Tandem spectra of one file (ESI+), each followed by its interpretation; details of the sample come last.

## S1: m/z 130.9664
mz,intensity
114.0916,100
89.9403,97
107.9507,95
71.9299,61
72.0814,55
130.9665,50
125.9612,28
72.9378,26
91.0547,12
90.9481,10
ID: Likely iron adduct ion: FeC2H5NO2+. Elutes at 11.0 min.

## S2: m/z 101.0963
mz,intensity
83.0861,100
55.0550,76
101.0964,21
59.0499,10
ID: Likely formula C6H12O ([M+H]+, ion C6H13O+). Elutes at 11.1 min.

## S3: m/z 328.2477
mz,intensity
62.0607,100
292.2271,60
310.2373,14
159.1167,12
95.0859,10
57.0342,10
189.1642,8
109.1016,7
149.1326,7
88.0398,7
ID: A weak lead: NAE 16:2;O2, C18H33NO4, [M+H]+. Elutes at 11.1 min.

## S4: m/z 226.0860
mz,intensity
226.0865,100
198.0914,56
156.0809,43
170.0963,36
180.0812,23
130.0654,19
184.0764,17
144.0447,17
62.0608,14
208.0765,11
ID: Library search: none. Formula: undetermined. Neutral losses: H2O to 208.0765, CO to 198.0914, C2H2O to 184.0764, CH2O2 to 180.0812. Low-mass fragments fit 156.0809 C11H10N+, 130.0654 C9H8N+. Possible markers: 130.0654 (indole methylene). Elutes at 11.2 min.

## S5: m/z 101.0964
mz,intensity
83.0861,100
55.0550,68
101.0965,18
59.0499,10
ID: Likely formula C6H12O ([M+H]+, ion C6H13O+). Elutes at 11.3 min.
Possible structures for C6H12O [M+H]+ (probability): Ethyl isopropyl ketone, CCC(=O)C(C)C: 12% | Methyl isobutyl ketone, CC(=O)CC(C)C: 3% | none of these: 85%

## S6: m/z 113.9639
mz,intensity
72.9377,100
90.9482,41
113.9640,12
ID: Likely iron adduct ion: FeC2H4NO+. Elutes at 11.3 min.

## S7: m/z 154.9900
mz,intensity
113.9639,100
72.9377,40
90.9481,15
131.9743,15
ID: Likely inorganic or metal-containing ion. Elutes at 11.3 min.

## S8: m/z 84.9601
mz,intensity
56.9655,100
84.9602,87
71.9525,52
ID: Likely inorganic or metal-containing ion. Elutes at 11.3 min.

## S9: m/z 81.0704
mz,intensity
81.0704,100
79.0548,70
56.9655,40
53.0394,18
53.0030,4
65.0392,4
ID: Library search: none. Formula: undetermined. Neutral losses: C2H4 to 53.0394. Low-mass fragments fit 79.0548 C6H7+, 65.0392 C5H5+. Elutes at 11.4 min.

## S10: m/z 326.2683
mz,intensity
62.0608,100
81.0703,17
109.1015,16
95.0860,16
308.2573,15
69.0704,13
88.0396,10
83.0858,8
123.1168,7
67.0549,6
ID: A weak lead: NAE 17:2;O, C19H35NO3, [M+H]+. Elutes at 11.5 min.

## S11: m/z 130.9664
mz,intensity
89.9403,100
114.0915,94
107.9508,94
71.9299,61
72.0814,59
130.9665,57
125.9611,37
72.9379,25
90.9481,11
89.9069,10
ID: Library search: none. Formula: undetermined. Elutes at 11.5 min.

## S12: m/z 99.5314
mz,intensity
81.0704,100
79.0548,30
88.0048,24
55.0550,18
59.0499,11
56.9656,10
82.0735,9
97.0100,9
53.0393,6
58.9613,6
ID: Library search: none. Formula: undetermined. Elutes at 11.5 min.

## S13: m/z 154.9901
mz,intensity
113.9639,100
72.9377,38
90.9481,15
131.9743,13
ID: Likely inorganic or metal-containing ion. Elutes at 11.5 min.

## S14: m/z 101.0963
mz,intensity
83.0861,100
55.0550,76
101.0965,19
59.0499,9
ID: Likely formula C6H12O ([M+H]+, ion C6H13O+). Elutes at 11.6 min.
Possible structures for C6H12O [M+H]+ (probability): Ethyl isopropyl ketone, CCC(=O)C(C)C: 12% | Methyl isobutyl ketone, CC(=O)CC(C)C: 3% | none of these: 85%

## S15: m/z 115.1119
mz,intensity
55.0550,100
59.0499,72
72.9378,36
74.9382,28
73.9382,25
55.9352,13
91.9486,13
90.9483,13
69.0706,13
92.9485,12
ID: Likely formula C7H14O ([M+H]+, ion C7H15O+). Elutes at 11.6 min.
Possible structures for C7H14O [M+H]+ (probability): 5-Methyl-2-hexanone, CC(=O)CCC(C)C: 20% | Heptanal, CCCCCCC=O: 9% | 4-methyl-2-hexanone, CCC(C)CC(C)=O: 6% | 3-Heptanone, CCCCC(=O)CC: 5% | 5-Methylhexan-3-one, CCC(=O)CC(C)C: 3% | none of these: 57%

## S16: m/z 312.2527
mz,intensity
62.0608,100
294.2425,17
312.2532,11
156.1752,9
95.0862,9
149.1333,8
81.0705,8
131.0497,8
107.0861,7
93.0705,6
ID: A weak lead: NAE 16:2;O, C18H33NO3, [M+H]+. Elutes at 11.6 min.

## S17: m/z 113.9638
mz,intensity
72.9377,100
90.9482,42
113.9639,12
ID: Likely iron adduct ion: FeC2H4NO+. Elutes at 11.6 min.

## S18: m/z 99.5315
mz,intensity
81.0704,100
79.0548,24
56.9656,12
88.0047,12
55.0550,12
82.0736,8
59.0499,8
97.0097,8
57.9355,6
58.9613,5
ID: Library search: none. Formula: undetermined. Elutes at 11.7 min.

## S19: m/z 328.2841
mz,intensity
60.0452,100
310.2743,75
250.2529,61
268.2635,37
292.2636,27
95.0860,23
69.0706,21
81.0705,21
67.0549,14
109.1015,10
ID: A weak lead: Cer 19:1;O2, C19H37NO3, [M+H]+. Elutes at 11.7 min.

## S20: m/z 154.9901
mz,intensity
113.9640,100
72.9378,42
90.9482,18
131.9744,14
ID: Likely inorganic or metal-containing ion. Elutes at 11.7 min.

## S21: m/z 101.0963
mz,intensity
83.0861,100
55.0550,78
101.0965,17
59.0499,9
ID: Likely formula C6H12O ([M+H]+, ion C6H13O+). Elutes at 11.8 min.
Possible structures for C6H12O [M+H]+ (probability): Ethyl isopropyl ketone, CCC(=O)C(C)C: 12% | Methyl isobutyl ketone, CC(=O)CC(C)C: 3% | none of these: 85%

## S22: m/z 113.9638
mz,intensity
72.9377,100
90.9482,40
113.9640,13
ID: Likely iron adduct ion: FeC2H4NO+. Elutes at 11.8 min.

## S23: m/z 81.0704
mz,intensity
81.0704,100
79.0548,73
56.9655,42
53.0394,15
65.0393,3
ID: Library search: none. Formula: undetermined. Neutral losses: C2H4 to 53.0394. Low-mass fragments fit 79.0548 C6H7+. Elutes at 11.9 min.

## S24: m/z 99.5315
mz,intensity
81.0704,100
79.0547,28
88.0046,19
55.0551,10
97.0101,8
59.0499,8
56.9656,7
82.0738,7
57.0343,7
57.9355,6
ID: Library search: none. Formula: undetermined. Elutes at 11.9 min.

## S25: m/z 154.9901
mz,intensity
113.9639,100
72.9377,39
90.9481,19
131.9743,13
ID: Likely inorganic or metal-containing ion. Elutes at 11.9 min.

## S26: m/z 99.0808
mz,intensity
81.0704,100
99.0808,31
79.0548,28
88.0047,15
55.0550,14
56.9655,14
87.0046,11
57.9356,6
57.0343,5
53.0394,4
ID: Likely formula C6H10O ([M+H]+, ion C6H11O+). Elutes at 11.9 min.
Possible structures for C6H10O [M+H]+ (probability): Cyclohexanone, O=C1CCCCC1: 10% | none of these: 90%

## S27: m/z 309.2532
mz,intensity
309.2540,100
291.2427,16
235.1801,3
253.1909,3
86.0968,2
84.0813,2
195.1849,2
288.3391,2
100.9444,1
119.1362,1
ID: Ion formula C18H33N2O2+; adduct and structure open. Elutes at 12.0 min.

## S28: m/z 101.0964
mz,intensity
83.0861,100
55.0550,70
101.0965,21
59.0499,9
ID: Likely formula C6H12O ([M+H]+, ion C6H13O+). Elutes at 12.0 min.
Possible structures for C6H12O [M+H]+ (probability): Ethyl isopropyl ketone, CCC(=O)C(C)C: 12% | Methyl isobutyl ketone, CC(=O)CC(C)C: 3% | none of these: 85%

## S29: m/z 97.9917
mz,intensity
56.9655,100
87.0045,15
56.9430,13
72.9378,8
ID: Likely inorganic or metal-containing ion. Elutes at 12.0 min.

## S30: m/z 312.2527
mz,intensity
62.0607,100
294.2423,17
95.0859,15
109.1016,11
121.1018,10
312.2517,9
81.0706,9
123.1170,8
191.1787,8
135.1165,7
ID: A weak lead: NAE 16:2;O, C18H33NO3, [M+H]+. Elutes at 12.0 min.

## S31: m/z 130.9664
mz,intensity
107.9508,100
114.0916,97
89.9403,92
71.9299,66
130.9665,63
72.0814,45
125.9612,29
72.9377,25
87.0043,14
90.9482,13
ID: Likely iron adduct ion: FeC2H5NO2+. A better scan would help confirm this. Elutes at 12.0 min.

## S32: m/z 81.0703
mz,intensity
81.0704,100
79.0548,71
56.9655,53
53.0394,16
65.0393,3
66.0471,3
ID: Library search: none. Formula: undetermined. Neutral losses: C2H4 to 53.0394. Low-mass fragments fit 79.0548 C6H7+. Elutes at 12.1 min.

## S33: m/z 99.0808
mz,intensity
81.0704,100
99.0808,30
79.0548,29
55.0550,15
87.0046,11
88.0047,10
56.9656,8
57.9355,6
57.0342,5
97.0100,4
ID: Likely formula C6H10O ([M+H]+, ion C6H11O+). Elutes at 12.1 min.
Possible structures for C6H10O [M+H]+ (probability): Cyclohexanone, O=C1CCCCC1: 10% | none of these: 90%

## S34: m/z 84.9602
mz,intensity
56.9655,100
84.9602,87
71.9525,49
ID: Likely inorganic or metal-containing ion. Elutes at 12.1 min.

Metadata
Organism or sample type: Caenorhabditis elegans
Mass spectrometer: Q Exactive HF
Genotype: wild type (N2)
Method: MS2 acquisition: top5
Material: spent medium (exo-metabolome)
Title: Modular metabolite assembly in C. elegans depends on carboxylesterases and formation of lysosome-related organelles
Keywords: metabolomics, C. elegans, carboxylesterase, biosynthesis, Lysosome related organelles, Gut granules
